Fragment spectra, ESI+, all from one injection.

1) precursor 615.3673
489.358 (999, C28H50NaO5+ (loss of C2H7O4P)), 615.368 (808, C30H57NaO9P+ precursor), 490.361 (357), 148.999 (330), 467.378 (119), 507.369 (119, C30H51O6+ (loss of H6NaO3P)), 491.363 (81), 359.125 (80, C14H25NaO7P+), 443.254 (62), 155.105 (40), 167.009 (35), 508.371 (32), 109.102 (31), 461.265 (30), 468.380 (28), 444.258 (26), 415.224 (23), 239.236 (21)
Annotation?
Likely formula C30H57O9P ([M+Na]+, ion C30H57NaO9P+). It comes off at 559 s.
Structure candidates for C30H57O9P [M+Na]+, most likely first: CCCCCCCCCCCCCCCC(=O)OCC(COP(=O)(O)OCC)OC(=O)CCCCCCCC=O (in silico) 0.20; none of these 0.80

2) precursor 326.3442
326.344 (999, C21H44NO+ precursor), 284.295 (257, C18H38NO+ (loss of C3H6)), 102.094 (59), 324.323 (54)
What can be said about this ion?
Likely formula C21H43NO ([M+H]+, ion C21H44NO+). A better scan would help confirm this. It comes off at 582 s.

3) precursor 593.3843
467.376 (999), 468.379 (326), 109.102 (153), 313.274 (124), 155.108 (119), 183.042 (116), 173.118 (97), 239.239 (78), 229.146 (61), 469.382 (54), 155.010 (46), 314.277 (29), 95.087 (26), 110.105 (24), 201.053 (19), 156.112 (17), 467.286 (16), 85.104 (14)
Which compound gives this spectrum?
Tentative composition C30H58O9P+. Another ion of the same compound would help confirm this. It comes off at 559 s.

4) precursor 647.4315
521.423 (999, C32H57O5+ (loss of C2H7O4P)), 522.422 (313, C32H59O3P+•), 183.043 (120, C5H12O5P+), 337.276 (106), 149.133 (92, C11H17+), 241.176 (86), 518.392 (80), 645.275 (79), 167.142 (70), 647.430 (64, C34H64O9P+ precursor), 259.190 (57, C14H27O4+), 523.418 (55), 519.402 (54, C32H55O5+ (loss of C2H9O4P)), 263.239 (52), 256.153 (52), 81.069 (44, C6H9+), 135.112 (42), 521.340 (39)
Which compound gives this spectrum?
Likely formula C34H63O9P ([M+H]+, ion C34H64O9P+). It comes off at 544 s.
Structure candidates for C34H63O9P [M+H]+, most likely first: CCCCCC=CCC=CCCCCCCCC(=O)OC(COC(=O)CCCCCCCCCCO)COP(=O)(O)OCC (in silico) 0.11; CCCCCC=CCC=CCCCCCCCC(=O)OCC(COP(=O)(O)OCC)OC(=O)CCCCCCCCCCO (in silico) 0.05; none of these 0.84

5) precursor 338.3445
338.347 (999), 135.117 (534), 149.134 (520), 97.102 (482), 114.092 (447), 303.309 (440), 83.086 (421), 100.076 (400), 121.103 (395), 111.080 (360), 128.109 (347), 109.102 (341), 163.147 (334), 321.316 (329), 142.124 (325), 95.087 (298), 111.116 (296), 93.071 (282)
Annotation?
Small ions: 135.117 C10H15+, 114.092 C6H12NO+, 111.116 C8H15+, 100.076 C5H10NO+, 97.102 C7H13+, 93.071 C7H9+, 83.086 C6H11+. Formula: undetermined. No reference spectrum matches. It comes off at 583 s.

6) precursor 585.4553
585.455 (999, C37H61O5+ precursor), 307.229 (231), 335.260 (222), 567.444 (184, C37H59O4+ (loss of H2O)), 121.102 (145), 133.101 (142, C10H13+), 135.117 (141, C10H15+), 147.117 (127, C11H15+), 261.223 (117), 149.133 (99, C11H17+), 493.408 (96), 161.134 (90), 159.117 (90, C12H15+), 109.102 (90, C8H13+), 173.134 (89), 95.087 (88), 215.180 (87, C16H23+), 233.191 (87, C16H25O+)
Annotation?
Ion formula C37H61O5+; adduct and structure open. Class: Glycerolipids. It comes off at 588 s.

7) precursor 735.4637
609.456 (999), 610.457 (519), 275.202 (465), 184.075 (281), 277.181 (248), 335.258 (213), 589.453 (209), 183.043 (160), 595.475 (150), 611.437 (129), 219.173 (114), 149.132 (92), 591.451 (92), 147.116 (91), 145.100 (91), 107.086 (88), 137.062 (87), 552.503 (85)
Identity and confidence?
Small ions: 149.132 C11H17+, 147.116 C11H15+, 107.086 C8H11+. Formula candidates: C36H67N2O13+ (90% of fragment height). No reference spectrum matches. It comes off at 602 s.

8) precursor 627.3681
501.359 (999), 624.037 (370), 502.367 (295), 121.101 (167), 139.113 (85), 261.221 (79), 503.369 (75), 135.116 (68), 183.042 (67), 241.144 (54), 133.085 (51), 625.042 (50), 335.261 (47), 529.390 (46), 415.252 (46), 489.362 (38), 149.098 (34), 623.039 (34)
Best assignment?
Small ions: 135.116 C10H15+, 121.101 C9H13+. Formula: undetermined. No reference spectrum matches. It comes off at 506 s.

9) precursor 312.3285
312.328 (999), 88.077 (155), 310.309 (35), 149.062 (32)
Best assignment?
Ion formula C20H42NO+; adduct and structure open. A better scan would help confirm this. It comes off at 567 s.

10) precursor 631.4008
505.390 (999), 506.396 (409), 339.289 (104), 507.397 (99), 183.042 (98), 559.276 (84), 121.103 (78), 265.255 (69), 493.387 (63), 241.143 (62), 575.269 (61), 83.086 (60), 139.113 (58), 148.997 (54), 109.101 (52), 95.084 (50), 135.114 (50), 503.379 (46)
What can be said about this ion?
Small ions: 139.113 C9H15O+, 109.101 C8H13+, 83.086 C6H11+. Formula: undetermined. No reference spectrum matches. It comes off at 567 s.

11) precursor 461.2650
461.264 (999, C21H43NaO7P+ precursor), 313.275 (356, C19H37O3+ (loss of C2H6NaO4P)), 148.998 (309, C2H7NaO4P+), 314.273 (102), 353.264 (74, C19H38NaO4+ (loss of C2H5O3P)), 337.276 (72), 443.256 (65), 335.259 (63), 223.036 (53), 176.994 (40), 338.277 (36), 415.225 (35), 183.040 (34)
Identity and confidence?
[M+Na]+ of C21H43O7P; a weak lead is CCCCCCCCCCCCCCCC(=O)OCC(O)COP(=O)(O)OCC or something close to it. Class: Glycerophospholipids. It comes off at 474 s.
Structure candidates for C21H43O7P [M+Na]+, most likely first: CCCCCCCCCCCCCCCC(=O)OCC(O)COP(=O)(O)OCC 0.69; none of these 0.31

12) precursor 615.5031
615.502 (999, C39H67O5+ precursor), 337.276 (354), 335.260 (343, C21H35O3+), 597.491 (217, C39H65O4+ (loss of H2O)), 261.222 (209, C18H29O+), 109.102 (118, C8H13+), 135.118 (107), 95.087 (97), 598.496 (95), 121.101 (90, C9H13+), 149.133 (88, C11H17+), 338.279 (82), 541.465 (81), 263.238 (80, C18H31O+), 523.454 (78, C36H59O2+ (loss of C3H8O3)), 147.117 (77, C11H15+), 489.359 (75, C30H49O5+ (loss of C9H18)), 123.117 (73, C9H15+)
Which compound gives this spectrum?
Ion formula C39H67O5+; adduct and structure open. Class: Glycerolipids. It comes off at 596 s.

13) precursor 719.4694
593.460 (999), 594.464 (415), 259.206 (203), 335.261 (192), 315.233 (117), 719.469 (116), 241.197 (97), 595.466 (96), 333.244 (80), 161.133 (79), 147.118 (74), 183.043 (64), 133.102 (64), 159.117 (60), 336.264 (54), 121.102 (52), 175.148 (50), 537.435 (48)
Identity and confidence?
Likely formula C41H67O8P ([M+H]+, ion C41H68O8P+). It comes off at 599 s.

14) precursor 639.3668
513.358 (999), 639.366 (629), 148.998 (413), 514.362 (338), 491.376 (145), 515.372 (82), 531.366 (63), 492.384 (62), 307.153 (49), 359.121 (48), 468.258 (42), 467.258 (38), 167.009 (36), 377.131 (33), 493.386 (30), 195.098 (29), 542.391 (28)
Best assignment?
Tentative composition C32H57NaO9P+. It comes off at 531 s.

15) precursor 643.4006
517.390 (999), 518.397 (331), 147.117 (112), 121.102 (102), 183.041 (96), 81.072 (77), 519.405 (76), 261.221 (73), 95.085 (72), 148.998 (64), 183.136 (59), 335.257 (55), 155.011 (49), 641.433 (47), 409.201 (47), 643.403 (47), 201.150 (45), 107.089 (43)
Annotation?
Small ions: 147.117 C11H15+, 121.102 C9H13+, 95.085 C7H11+. Formula: undetermined. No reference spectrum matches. It comes off at 541 s.

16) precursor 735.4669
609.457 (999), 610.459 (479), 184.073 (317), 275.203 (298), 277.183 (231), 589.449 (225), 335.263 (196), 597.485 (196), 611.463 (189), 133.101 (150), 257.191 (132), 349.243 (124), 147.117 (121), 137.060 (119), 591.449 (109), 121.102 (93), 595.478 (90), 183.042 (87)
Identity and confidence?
Small ions: 147.117 C11H15+, 133.101 C10H13+, 121.102 C9H13+. Formula: undetermined. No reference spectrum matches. It comes off at 603 s.

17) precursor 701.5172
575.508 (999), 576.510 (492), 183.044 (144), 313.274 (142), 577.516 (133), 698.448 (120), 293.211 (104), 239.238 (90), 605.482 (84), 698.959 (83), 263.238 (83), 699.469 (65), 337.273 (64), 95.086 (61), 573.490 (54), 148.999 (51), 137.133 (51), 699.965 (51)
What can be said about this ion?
Ion formula C39H74O8P+; adduct and structure open. It comes off at 607 s.

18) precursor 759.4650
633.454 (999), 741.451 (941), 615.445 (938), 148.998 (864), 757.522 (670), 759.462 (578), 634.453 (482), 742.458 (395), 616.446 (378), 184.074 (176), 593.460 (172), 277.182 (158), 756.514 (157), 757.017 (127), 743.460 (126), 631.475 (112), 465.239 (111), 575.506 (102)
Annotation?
Neutral losses: H2O to 741.451. Formula candidates: C38H67N2O13+ (79% of fragment height). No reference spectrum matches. It comes off at 600 s.

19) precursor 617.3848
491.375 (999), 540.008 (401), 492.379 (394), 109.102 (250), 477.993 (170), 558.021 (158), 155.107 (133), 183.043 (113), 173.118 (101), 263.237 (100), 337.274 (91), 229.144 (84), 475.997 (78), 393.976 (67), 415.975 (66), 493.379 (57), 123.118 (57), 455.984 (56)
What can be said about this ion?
Small ions: 173.118 C9H17O3+, 109.102 C8H13+. Formula: undetermined. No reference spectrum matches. It comes off at 532 s.

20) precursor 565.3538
467.375 (999, C28H51O5+ (loss of H3PO4)), 468.378 (393), 109.101 (270, C8H13+), 173.118 (145, C9H17O3+), 229.144 (143, C12H21O4+), 313.277 (141), 239.241 (117), 155.011 (116, C3H8O5P+), 155.107 (113, C9H15O2+), 469.382 (80), 393.241 (73, C19H38O6P+ (loss of C9H16O3)), 95.088 (69), 282.280 (53), 314.278 (52), 310.313 (43), 151.149 (38), 119.089 (34), 137.100 (33)
Which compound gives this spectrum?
Probably PA 25:1;O, C28H53O9P, as [M+H]+. It comes off at 521 s.

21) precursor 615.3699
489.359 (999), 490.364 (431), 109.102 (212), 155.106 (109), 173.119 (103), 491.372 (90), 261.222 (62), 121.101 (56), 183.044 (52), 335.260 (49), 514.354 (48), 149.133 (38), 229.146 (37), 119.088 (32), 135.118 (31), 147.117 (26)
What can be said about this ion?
Small ions: 121.101 C9H13+, 109.102 C8H13+. Formula: undetermined. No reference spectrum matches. It comes off at 501 s.

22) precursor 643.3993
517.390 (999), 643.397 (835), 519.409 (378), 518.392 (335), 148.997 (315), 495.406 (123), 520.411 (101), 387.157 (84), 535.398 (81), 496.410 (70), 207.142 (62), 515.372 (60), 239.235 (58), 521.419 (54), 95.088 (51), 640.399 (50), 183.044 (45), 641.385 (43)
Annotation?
Tentative composition C32H61NaO9P+. It comes off at 606 s.

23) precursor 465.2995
339.292 (999), 155.011 (441, C3H8O5P+), 183.042 (428, C5H12O5P+), 127.016 (272, C2H8O4P+), 340.294 (243), 98.984 (238, H4O4P+), 201.053 (125, C5H14O6P+), 135.118 (43), 121.102 (41), 109.101 (40, C8H13+), 149.133 (33), 123.117 (33), 97.103 (32), 337.273 (28), 83.086 (26), 184.046 (26), 95.085 (25), 341.293 (24)
What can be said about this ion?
Likely formula C23H45O7P ([M+H]+, ion C23H46O7P+). Class: Glycerophospholipids. It comes off at 486 s.
Structure candidates for C23H45O7P [M+H]+, most likely first: CCCCCCCCC=CCCCCCCCC(=O)OCC(O)COP(=O)(O)OCC 0.48; CCCCCCCCC=CCCCCCCCC(=O)OCC(O)COP(=O)(OC)OC 0.19; none of these 0.33

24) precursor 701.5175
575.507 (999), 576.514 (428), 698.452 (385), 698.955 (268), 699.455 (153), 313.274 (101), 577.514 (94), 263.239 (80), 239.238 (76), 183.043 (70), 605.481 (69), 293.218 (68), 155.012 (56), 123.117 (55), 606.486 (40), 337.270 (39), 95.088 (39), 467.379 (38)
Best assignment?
Ion formula C39H74O8P+; adduct and structure open. It comes off at 602 s.

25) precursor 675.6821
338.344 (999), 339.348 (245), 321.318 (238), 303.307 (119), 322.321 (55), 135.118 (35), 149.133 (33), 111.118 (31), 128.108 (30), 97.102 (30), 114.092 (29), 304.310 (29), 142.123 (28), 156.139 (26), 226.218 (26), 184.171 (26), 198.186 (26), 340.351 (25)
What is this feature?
Ion formula C44H87N2O2+; adduct and structure open. It comes off at 585 s.

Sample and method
Source given for the study: food metagenome
MS platform: maXis
Study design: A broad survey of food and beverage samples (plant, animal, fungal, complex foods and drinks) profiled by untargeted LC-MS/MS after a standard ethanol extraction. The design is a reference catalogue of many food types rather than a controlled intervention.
Sample metadata: food category: food_source_plant; extract: ethanol-water (19:1); material: Kohlrabi_raw; setting: solid material, frozen; method: C18 reverse phase UHPLC, ESI positive, Bruker maXis impact HD
Study: GFOP - Food - Beverage - Data set 1
Tags: GFOP, Food, Beverage, FoodOmics, untargeted metabolomics
Accession: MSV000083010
